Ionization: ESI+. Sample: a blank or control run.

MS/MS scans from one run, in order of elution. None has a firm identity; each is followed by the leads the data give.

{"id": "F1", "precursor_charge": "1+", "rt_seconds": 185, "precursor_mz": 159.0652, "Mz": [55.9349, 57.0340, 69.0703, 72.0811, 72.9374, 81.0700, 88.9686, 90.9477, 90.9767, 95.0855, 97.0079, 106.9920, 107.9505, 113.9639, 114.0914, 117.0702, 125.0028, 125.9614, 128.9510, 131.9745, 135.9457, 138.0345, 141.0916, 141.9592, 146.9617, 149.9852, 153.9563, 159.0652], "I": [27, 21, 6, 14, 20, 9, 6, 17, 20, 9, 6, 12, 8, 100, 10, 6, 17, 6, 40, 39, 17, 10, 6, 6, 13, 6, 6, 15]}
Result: Composition C7H11O4+; not identified further. A better scan would help confirm this. Much of the strong signal is not assigned to this ion.

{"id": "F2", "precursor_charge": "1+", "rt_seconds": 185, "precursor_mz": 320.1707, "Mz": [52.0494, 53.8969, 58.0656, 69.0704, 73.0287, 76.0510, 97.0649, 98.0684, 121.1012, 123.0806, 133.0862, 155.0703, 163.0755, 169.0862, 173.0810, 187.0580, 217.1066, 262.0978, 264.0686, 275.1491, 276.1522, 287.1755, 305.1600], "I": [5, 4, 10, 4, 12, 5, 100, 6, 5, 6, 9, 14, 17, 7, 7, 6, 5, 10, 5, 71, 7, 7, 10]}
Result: Mass differences fit CH3NO to 275.1491. Candidate ion formulas, none certain: C14H26NO7+ (score 0.64, explains 74%). Assuming C14H26NO7+: fragments: 275.1491 C13H23O6+, 217.1066 C10H17O5+, 173.0810 C8H13O4+, 169.0862 C9H13O3+, 163.0755 C10H11O2+, 155.0703 C8H11O3+, 133.0862 C6H13O3+, 123.0806 C8H11O+, 121.1012 C9H13+, 97.0649 C6H9O+, 73.0287 C3H5O2+, 69.0704 C5H9+.

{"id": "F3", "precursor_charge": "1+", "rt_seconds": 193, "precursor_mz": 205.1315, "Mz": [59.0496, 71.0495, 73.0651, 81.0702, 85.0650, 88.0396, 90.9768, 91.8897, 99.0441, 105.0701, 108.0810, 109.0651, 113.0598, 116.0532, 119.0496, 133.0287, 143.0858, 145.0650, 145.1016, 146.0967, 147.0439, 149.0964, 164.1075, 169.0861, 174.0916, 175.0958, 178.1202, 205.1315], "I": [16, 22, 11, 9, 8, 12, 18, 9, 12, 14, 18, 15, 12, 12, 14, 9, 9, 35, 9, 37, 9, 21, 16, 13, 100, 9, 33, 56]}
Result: Composition C10H18N2NaO+; not identified further. This ion alone may not settle the call.

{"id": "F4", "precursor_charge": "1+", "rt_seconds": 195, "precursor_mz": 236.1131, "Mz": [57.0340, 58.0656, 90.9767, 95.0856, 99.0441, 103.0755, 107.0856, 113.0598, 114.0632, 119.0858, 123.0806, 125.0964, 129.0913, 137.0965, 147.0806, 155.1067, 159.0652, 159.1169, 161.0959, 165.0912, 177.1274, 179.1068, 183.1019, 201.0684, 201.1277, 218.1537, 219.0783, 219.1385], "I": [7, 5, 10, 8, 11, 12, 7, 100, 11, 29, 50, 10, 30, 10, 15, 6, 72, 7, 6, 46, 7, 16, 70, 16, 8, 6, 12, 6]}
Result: Tentative composition C9H18NO6+.
Peak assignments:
- 57.0340 C3H5O+ (loss of C6H13NO5)
- 58.0656 C3H8N+ (loss of C6H10O6)
- 95.0856 C7H11+ (loss of C2H7NO6)
- 99.0441 C5H7O2+ (loss of C4H11NO4)
- 103.0755 C5H11O2+ (loss of C4H7NO4)
- 107.0856 C8H11+ (loss of CH7NO6)
- 113.0598 C6H9O2+ (loss of C3H9NO4)
- 123.0806 C8H11O+ (loss of CH7NO5)
- 125.0964 C8H13O+ (loss of CH5NO5)
- 129.0913 C7H13O2+ (loss of C2H5NO4)
- 159.0652 C7H11O4+ (loss of C2H7NO2)

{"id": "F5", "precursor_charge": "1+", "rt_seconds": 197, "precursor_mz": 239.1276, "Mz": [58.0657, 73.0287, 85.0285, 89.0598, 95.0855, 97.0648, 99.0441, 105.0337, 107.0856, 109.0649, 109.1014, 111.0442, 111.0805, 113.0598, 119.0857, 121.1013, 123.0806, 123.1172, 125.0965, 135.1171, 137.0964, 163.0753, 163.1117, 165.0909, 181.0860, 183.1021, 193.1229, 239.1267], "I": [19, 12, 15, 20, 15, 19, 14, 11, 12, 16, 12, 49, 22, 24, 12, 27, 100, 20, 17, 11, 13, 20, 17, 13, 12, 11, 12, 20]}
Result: C13H19O4+; most likely C13H18O4 as [M+H]+. No structure assigned.
Peak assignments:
- 73.0287 C3H5O2+ (loss of C10H14O2)
- 85.0285 C4H5O2+ (loss of C9H14O2)
- 89.0598 C4H9O2+ (loss of C9H10O2)
- 95.0855 C7H11+ (loss of C6H8O4)
- 97.0648 C6H9O+ (loss of C7H10O3)
- 99.0441 C5H7O2+ (loss of C8H12O2)
- 105.0337 C7H5O+ (loss of C6H14O3)
- 107.0856 C8H11+ (loss of C5H8O4)
- 109.0649 C7H9O+ (loss of C6H10O3)
- 109.1014 C8H13+ (loss of C5H6O4)
- 111.0442 C6H7O2+ (loss of C7H12O2)
- 111.0805 C7H11O+ (loss of C6H8O3)
- 113.0598 C6H9O2+ (loss of C7H10O2)
- 119.0857 C9H11+ (loss of C4H8O4)
- 121.1013 C9H13+ (loss of C4H6O4)
- 123.0806 C8H11O+ (loss of C5H8O3)
- 123.1172 C9H15+ (loss of C4H4O4)
- 125.0965 C8H13O+ (loss of C5H6O3)
- 135.1171 C10H15+ (loss of C3H4O4)
- 137.0964 C9H13O+ (loss of C4H6O3)
- 163.0753 C10H11O2+ (loss of C3H8O2)
- 163.1117 C11H15O+ (loss of C2H4O3)
- 165.0909 C10H13O2+ (loss of C3H6O2)
- 181.0860 C10H13O3+ (loss of C3H6O)
- 183.1021 C10H15O3+ (loss of C3H4O)
- 193.1229 C12H17O2+ (loss of CH2O2)
- 239.1267 precursor

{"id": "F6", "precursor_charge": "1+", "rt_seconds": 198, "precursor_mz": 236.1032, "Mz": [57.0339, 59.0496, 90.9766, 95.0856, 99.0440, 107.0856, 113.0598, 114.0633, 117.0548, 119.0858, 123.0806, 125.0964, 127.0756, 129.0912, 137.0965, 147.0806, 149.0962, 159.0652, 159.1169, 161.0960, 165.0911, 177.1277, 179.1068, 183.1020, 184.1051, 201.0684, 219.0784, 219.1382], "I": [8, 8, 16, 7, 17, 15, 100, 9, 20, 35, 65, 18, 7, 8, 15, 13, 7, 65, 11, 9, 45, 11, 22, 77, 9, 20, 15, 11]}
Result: Low-mass fragments fit 159.1169 C12H15+, 137.0965 C9H13O+, 129.0912 C7H13O2+, 127.0756 C7H11O2+, 125.0964 C8H13O+, 123.0806 C8H11O+, 119.0858 C9H11+, 117.0548 C5H9O3+, 113.0598 C6H9O2+, 107.0856 C8H11+, 99.0440 C5H7O2+, 95.0856 C7H11+, 59.0496 C3H7O+, 57.0339 C3H5O+.

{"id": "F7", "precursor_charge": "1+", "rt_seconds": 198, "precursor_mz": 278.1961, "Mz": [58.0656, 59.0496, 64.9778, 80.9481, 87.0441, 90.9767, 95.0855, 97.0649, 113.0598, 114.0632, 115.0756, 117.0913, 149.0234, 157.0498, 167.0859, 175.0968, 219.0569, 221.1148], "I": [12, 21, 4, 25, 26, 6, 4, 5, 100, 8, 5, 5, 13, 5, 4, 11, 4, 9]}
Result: Tentative composition C13H28NO5+. This ion alone may not settle the call.
Peak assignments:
- 58.0656 C3H8N+
- 59.0496 C3H7O+
- 87.0441 C4H7O2+ (loss of C9H21NO3)
- 97.0649 C6H9O+ (loss of C7H19NO4)
- 113.0598 C6H9O2+ (loss of C7H19NO3)
- 115.0756 C6H11O2+ (loss of C7H17NO3)
- 117.0913 C6H13O2+ (loss of C7H15NO3)
- 175.0968 C8H15O4+ (loss of C5H13NO)

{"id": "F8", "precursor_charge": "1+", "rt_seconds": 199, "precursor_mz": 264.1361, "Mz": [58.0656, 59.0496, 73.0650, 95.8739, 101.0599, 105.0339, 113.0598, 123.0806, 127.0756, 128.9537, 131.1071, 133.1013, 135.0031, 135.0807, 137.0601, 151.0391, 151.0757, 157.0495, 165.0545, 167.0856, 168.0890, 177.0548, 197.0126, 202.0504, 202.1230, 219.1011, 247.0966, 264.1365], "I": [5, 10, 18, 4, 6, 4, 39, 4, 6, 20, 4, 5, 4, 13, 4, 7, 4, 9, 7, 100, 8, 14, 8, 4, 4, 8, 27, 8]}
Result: C16H19NNaO+; most likely C16H19NO as [M+Na]+. No structure assigned. This ion alone may not settle the call.
Peak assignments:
- 58.0656 C3H8N+
- 59.0496 C3H7O+
- 73.0650 C4H9O+ (loss of C12H10NNa)
- 105.0339 C7H5O+ (loss of C9H14NNa)
- 123.0806 C8H11O+ (loss of C8H8NNa)
- 133.1013 C10H13+ (loss of C6H6NNaO)
- 135.0807 C9H11O+ (loss of C7H8NNa)
- 167.0856 C13H11+ (loss of C3H8NNaO)
- 177.0548 C11H8NNa+•
- 202.1230 C13H16NO+ (loss of C3H3Na)
- 264.1365 precursor

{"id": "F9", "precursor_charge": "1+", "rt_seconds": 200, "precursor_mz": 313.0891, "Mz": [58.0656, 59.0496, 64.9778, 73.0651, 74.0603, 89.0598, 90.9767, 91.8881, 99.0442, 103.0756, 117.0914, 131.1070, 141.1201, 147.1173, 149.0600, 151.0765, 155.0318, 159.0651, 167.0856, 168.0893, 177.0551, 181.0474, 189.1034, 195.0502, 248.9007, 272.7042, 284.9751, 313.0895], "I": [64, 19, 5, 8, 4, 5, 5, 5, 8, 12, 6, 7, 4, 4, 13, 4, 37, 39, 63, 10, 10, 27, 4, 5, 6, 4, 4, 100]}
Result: C12H18NaO8+; most likely C12H18O8 as [M+Na]+. No structure assigned. This ion alone may not settle the call.
Peak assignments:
- 59.0496 C3H7O+
- 73.0651 C4H9O+
- 89.0598 C4H9O2+
- 99.0442 C5H7O2+
- 103.0756 C5H11O2+
- 117.0914 C6H13O2+ (loss of C6H5NaO6)
- 131.1070 C7H15O2+ (loss of C5H3NaO6)
- 149.0600 C9H9O2+ (loss of C3H9NaO6)
- 151.0765 C9H11O2+ (loss of C3H7NaO6)
- 155.0318 C5H8NaO4+ (loss of C7H10O4)
- 159.0651 C7H11O4+ (loss of C5H7NaO4)
- 177.0551 C10H9O3+ (loss of C2H9NaO5)
- 181.0474 C7H10NaO4+ (loss of C5H8O4)
- 195.0502 C6H11O7+ (loss of C6H7NaO)
- 313.0895 precursor

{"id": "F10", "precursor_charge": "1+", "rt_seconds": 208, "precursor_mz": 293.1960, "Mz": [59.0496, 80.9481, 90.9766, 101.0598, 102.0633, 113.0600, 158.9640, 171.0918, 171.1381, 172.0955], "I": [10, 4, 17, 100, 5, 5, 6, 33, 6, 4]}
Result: C14H29O6+; most likely C14H28O6 as [M+H]+. No structure assigned.
Peak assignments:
- 59.0496 C3H7O+
- 101.0598 C5H9O2+ (loss of C9H20O4)
- 113.0600 C6H9O2+ (loss of C8H20O4)
- 171.1381 C10H19O2+ (loss of C4H10O4)

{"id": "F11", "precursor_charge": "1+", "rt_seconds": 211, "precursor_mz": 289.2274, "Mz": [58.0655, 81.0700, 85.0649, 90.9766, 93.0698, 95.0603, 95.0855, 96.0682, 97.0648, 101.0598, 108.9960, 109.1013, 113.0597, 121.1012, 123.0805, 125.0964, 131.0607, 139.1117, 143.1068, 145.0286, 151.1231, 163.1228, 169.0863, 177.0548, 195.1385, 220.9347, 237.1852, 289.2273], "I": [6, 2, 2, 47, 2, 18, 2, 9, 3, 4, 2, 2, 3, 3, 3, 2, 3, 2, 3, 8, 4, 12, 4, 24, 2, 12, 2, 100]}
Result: Low-mass fragments fit 163.1228 C10H15N2+, 151.1231 C9H15N2+, 131.0607 C8H7N2+, 123.0805 C8H11O+, 121.1012 C9H13+, 97.0648 C6H9O+, 95.0855 C7H11+, 95.0603 C5H7N2+, 93.0698 C7H9+, 58.0655 C3H8N+.

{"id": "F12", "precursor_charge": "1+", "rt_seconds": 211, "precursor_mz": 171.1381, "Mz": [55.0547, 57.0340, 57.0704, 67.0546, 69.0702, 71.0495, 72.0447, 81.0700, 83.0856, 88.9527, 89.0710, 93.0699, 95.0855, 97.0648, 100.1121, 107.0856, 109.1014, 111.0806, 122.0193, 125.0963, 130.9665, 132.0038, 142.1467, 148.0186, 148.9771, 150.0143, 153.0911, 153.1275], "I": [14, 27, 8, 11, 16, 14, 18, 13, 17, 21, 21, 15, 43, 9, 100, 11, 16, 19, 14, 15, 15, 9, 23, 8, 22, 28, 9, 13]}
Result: C10H19O2+; most likely C10H18O2 as [M+H]+. No structure assigned.

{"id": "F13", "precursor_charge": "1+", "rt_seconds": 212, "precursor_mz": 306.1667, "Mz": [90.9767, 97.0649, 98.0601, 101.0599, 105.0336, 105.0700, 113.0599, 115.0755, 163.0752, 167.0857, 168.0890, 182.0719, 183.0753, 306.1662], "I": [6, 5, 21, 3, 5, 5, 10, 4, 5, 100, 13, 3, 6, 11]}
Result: Low-mass fragments fit 113.0599 C6H9O2+, 98.0601 C5H8NO+, 97.0649 C6H9O+.

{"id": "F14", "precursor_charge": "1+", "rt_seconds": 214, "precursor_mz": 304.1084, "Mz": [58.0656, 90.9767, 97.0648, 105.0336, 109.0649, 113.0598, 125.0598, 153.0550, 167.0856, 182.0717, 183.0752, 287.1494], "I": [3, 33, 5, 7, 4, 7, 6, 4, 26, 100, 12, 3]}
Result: Tentative composition C18H14N3O2+.
Peak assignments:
- 105.0336 C7H5O+ (loss of C11H9N3O)
- 167.0856 C13H11+ (loss of C5H3N3O2)
- 182.0717 C11H8N3+ (loss of C7H6O2)

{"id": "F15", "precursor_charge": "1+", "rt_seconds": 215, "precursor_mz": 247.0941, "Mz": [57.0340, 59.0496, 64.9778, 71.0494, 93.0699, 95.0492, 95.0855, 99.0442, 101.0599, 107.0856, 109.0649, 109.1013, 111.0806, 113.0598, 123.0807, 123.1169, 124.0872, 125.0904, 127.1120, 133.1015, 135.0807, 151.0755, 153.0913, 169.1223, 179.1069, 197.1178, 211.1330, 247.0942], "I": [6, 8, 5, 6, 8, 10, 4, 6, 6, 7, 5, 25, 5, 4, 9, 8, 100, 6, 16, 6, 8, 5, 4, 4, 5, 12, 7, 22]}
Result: Tentative composition C12H16NaO4+. This spectrum alone may not be enough to confirm it.

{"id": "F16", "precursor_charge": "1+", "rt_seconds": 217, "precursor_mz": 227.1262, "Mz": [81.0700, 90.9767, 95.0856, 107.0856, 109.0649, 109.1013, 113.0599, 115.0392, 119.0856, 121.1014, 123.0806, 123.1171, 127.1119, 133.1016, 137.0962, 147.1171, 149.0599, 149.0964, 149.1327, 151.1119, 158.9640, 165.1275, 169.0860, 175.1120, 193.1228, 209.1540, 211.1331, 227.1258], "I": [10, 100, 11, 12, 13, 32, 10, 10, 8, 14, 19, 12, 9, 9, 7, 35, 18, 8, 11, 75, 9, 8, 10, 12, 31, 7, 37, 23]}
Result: Tentative composition C10H20NaO4+. This spectrum alone may not be enough to confirm it. Much of the strong signal is not assigned to this ion.

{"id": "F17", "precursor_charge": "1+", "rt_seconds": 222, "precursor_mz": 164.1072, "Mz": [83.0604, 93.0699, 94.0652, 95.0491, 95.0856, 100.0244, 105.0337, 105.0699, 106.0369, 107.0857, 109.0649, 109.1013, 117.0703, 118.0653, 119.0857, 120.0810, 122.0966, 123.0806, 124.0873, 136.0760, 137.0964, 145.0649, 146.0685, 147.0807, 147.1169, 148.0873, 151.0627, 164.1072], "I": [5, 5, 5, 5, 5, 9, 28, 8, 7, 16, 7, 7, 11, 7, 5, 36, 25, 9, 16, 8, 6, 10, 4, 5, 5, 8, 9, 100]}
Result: C10H14NO+; most likely C10H13NO as [M+H]+. No structure assigned.
Peak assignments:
- 93.0699 C7H9+ (loss of C3H5NO)
- 94.0652 C6H8N+ (loss of C4H6O)
- 95.0491 C6H7O+ (loss of C4H7N)
- 95.0856 C7H11+ (loss of C3H3NO)
- 105.0337 C7H5O+ (loss of C3H9N)
- 105.0699 C8H9+ (loss of C2H5NO)
- 107.0857 C8H11+ (loss of C2H3NO)
- 109.0649 C7H9O+ (loss of C3H5N)
- 109.1013 C8H13+ (loss of C2HNO)
- 117.0703 C9H9+ (loss of CH5NO)
- 118.0653 C8H8N+ (loss of C2H6O)
- 119.0857 C9H11+ (loss of CH3NO)
- 120.0810 C8H10N+ (loss of C2H4O)
- 122.0966 C8H12N+ (loss of C2H2O)
- 123.0806 C8H11O+ (loss of C2H3N)
- 136.0760 C8H10NO+ (loss of C2H4)
- 137.0964 C9H13O+ (loss of HCN)
- 147.0807 C10H11O+ (loss of NH3)
- 164.1072 precursor

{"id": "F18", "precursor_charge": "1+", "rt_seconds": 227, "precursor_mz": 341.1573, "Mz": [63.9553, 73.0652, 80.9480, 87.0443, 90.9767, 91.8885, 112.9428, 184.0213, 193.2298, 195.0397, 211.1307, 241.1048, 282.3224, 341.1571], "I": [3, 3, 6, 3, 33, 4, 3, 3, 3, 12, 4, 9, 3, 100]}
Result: Low-mass fragments fit 87.0443 C4H7O2+, 73.0652 C4H9O+.

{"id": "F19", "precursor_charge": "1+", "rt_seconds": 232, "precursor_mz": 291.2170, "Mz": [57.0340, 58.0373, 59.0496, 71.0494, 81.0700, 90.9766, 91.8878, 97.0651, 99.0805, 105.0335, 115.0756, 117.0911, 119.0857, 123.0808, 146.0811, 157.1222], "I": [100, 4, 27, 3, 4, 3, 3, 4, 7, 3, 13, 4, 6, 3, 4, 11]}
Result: Tentatively C=CCOCC(C)OCC(C)OCC(C)OCC(C)O or a related isomer (C15H30O5, [M+H]+).
Ranked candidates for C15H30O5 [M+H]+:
- C=CCOCC(C)OCC(C)OCC(C)OCC(C)O, p=0.40
- 2-[2-[2-(2-prop-2-enoxypropoxy)propoxy]propoxy]propan-1-ol, C=CCOC(C)COC(C)COC(C)COC(C)CO, p=0.18
- none of these, p=0.42
Peak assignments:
- 57.0340 C3H5O+
- 59.0496 C3H7O+
- 97.0651 C6H9O+ (loss of C9H22O4)
- 99.0805 C6H11O+ (loss of C9H20O4)
- 115.0756 C6H11O2+ (loss of C9H20O3)
- 119.0857 C9H11+ (loss of C6H20O5)
- 157.1222 C9H17O2+ (loss of C6H14O3)
